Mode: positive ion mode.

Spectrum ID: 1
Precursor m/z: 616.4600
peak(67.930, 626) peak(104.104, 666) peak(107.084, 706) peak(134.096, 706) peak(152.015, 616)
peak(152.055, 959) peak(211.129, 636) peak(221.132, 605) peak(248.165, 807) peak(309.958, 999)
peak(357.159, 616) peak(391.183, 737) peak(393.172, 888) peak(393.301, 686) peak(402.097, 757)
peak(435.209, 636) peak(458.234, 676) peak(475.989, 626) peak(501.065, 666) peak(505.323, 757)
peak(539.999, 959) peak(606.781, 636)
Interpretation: Ion formula probably C30H66NO11+. This scan alone may not settle the call. Much of the strong signal is not assigned to this ion. Observed at 5.8 min.

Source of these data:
Organism: Homo sapiens
Instrument: maXis
Study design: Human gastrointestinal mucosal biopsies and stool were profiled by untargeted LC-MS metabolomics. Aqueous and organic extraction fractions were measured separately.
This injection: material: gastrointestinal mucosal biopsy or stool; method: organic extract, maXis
Study: Human dataset
